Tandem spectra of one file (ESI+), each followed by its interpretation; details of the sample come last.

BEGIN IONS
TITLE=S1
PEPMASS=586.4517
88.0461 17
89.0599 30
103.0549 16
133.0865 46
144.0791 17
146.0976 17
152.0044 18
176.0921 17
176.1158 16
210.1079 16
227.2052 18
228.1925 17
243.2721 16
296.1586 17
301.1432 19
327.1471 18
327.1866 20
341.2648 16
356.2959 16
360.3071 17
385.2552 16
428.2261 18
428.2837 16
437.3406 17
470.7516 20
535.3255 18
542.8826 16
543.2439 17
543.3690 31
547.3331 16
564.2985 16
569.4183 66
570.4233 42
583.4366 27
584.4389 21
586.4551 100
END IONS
Tentative composition C29H64NO10+. The call may need more than this one scan. Observed at 6.4 min.

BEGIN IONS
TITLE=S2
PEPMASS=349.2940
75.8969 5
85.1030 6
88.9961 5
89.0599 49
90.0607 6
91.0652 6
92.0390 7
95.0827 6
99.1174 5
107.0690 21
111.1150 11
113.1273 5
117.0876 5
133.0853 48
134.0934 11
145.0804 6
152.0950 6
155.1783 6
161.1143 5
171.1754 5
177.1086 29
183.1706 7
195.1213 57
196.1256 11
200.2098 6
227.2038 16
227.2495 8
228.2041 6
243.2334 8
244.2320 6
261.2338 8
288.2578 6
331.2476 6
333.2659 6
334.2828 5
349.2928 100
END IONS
Tentative composition C19H41O5+. Class: Organooxygen compounds. Estimated probability 0.81. Observed at 6.5 min.
Peaks:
349.2928 = C19H41O5+ (precursor)
195.1213 = C8H19O5+
155.1783 = C11H23+
107.0690 = C4H11O3+
99.1174 = C7H15+
Chance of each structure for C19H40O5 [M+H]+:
2-[2-[2-(2-undecoxyethoxy)ethoxy]ethoxy]ethanol, CCCCCCCCCCCOCCOCCOCCOCCO 0.19
2-[2-[2-[2-(3-methyldecoxy)ethoxy]ethoxy]ethoxy]ethanol, CCCCCCCC(C)CCOCCOCCOCCOCCO 0.06
2-[2-[2-[2-(4-methyldecoxy)ethoxy]ethoxy]ethoxy]ethanol, CCCCCCC(C)CCCOCCOCCOCCOCCO 0.05
2-[2-[2-[2-(2-methyldecoxy)ethoxy]ethoxy]ethoxy]ethanol, CCCCCCCCC(C)COCCOCCOCCOCCO 0.05
2-[2-[2-[2-(7-methyldecoxy)ethoxy]ethoxy]ethoxy]ethanol, CCCC(C)CCCCCCOCCOCCOCCOCCO 0.04
other 0.61

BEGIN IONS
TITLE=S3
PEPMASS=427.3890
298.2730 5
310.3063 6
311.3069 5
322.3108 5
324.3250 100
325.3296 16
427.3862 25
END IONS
[M+H]+ of C25H50N2O3; a weak lead is carboxymethyl-dimethyl-[3-(octadecanoylamino)propyl]azanium, CCCCCCCCCCCCCCCCCC(=O)NCCC[N+](C)(C)CC(=O)[O-] or something close to it. Estimated probability 0.55. Observed at 6.6 min.
Peaks:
427.3862 = C25H51N2O3+ (precursor)
324.3250 = C21H42NO+
322.3108 = C21H40NO+
311.3069 = C19H39N2O+
298.2730 = C18H36NO2+
Chance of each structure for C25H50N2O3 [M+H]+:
carboxymethyl-dimethyl-[3-(octadecanoylamino)propyl]azanium, CCCCCCCCCCCCCCCCCC(=O)NCCC[N+](C)(C)CC(=O)[O-] 0.55
CC(C)CCCCCCCCCCCCCCC(=O)NCCC[N+](C)(C)CC(=O)[O-] 0.04
other 0.41

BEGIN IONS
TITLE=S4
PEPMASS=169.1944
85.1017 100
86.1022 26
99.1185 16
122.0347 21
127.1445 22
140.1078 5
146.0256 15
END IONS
Composition C12H25+; not identified further. Some main peaks are unassigned, so the spectrum may be mixed. Observed at 6.7 min.

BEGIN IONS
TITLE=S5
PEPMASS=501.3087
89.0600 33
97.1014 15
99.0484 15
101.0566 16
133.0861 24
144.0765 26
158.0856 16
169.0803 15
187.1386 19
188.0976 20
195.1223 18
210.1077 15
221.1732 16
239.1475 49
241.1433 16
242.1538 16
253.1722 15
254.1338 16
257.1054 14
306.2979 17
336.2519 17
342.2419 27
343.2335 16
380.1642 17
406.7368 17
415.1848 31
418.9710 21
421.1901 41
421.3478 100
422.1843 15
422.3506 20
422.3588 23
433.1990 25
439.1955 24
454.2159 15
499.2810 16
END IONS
Fragments with one fitting formula: 133.0861 C6H13O3+, 97.1014 C7H13+, 89.0600 C4H9O2+. Often a marker: 133.0861 (polyethylene glycol unit), 89.0600 (polyethylene glycol unit); isomers are possible. Formula: undetermined. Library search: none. Observed at 6.7 min.

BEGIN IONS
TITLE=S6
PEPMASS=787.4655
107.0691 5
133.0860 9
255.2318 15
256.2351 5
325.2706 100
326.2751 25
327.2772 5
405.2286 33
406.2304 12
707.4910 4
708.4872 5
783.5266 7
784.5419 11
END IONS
Tentative composition C36H76NaO12S2+. Class: Organic sulfuric acids and derivatives. Estimated probability 0.88. Observed at 6.7 min.
Peaks:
707.4910 = C35H72NaO12+ (CH4S2 lost)
255.2318 = C16H31O2+
133.0860 = C6H13O3+
107.0691 = C4H11O3+
Chance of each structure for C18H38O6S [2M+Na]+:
2-(2-tetradecoxyethoxy)ethyl hydrogen sulfate, CCCCCCCCCCCCCCOCCOCCOS(=O)(=O)O 0.30
other 0.70

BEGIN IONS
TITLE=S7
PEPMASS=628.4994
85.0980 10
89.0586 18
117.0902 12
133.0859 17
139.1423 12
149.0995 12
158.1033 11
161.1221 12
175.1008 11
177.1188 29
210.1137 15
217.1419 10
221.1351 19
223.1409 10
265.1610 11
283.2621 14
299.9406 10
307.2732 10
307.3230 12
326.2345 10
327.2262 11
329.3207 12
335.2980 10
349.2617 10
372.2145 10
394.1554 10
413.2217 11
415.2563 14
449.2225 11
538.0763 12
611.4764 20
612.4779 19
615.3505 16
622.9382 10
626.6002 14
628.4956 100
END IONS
Tentative composition C32H70NO10+. Observed at 7.5 min.

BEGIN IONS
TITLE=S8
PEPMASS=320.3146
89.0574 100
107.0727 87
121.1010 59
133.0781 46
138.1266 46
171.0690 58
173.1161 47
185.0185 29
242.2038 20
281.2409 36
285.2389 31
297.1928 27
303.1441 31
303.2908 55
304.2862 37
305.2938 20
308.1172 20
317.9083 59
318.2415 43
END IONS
Tentative composition C18H42NO3+. Another ion of the same compound would help confirm this. Observed at 7.6 min.

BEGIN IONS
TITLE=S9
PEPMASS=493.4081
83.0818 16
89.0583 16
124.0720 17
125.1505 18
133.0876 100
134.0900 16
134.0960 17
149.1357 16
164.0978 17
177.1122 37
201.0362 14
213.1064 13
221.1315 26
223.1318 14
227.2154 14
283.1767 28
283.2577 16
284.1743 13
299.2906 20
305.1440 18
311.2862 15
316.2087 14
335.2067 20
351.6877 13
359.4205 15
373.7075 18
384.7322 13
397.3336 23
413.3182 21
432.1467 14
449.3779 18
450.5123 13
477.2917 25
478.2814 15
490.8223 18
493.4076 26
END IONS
Tentative composition C27H57O7+. Some main peaks are unassigned, so the spectrum may be mixed. Observed at 7.8 min.

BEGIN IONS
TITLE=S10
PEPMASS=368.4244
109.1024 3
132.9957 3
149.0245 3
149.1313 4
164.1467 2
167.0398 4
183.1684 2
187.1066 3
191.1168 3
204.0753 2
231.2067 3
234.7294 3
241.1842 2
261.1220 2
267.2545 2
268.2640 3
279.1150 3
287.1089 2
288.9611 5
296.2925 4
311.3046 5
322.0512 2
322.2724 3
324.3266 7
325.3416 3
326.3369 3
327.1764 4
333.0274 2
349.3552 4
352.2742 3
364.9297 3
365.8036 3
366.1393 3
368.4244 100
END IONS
Tentative composition C25H54N+. Observed at 8.1 min.

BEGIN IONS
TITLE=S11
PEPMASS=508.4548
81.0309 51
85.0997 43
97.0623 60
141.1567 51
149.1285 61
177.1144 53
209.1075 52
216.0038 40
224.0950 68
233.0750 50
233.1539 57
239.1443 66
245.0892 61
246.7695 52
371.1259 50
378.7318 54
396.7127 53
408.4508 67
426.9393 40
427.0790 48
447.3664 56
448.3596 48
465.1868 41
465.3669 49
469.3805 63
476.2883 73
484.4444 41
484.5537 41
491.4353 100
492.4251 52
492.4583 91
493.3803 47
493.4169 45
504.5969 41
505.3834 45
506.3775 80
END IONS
Composition C28H62NO6+; not identified further. A better scan would help confirm this. Some main peaks are unassigned, so the spectrum may be mixed. Observed at 8.7 min.

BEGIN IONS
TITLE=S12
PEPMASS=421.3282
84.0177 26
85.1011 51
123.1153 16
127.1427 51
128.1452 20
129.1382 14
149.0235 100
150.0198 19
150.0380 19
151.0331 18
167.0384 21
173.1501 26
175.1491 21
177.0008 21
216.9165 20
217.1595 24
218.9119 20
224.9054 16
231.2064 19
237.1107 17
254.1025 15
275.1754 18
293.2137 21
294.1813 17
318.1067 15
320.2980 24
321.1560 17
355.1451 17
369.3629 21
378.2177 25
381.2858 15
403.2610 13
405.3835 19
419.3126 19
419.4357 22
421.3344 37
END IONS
Fragments with one fitting formula: 129.1382 C7H17N2+, 85.1011 C6H13+. Formula: undetermined. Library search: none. Observed at 8.9 min.

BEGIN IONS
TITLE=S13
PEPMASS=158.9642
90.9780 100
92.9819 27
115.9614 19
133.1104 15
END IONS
Reads as inorganic or metal-containing ion. A better scan would help confirm this. Estimated probability 0.64. Observed at 9.6 min.

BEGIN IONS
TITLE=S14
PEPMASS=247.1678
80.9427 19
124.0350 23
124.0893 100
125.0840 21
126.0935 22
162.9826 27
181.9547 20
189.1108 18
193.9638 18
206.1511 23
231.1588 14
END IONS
Tentative composition C12H19N6+. The call may need more than this one scan. Some main peaks are unassigned, so the spectrum may be mixed. Observed at 9.6 min.

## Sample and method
Organism: Homo sapiens
Instrument: maXis
Run details: material: skin swab, palm; method: C18 reverse phase, ESI positive, maXis Impact HD; extract: ethanol-water (1:1); clinical group: healthy
Study: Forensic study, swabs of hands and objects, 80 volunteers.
Keywords: Forensic, Objects, Human habitat, Hands, Skin, Swab
MassIVE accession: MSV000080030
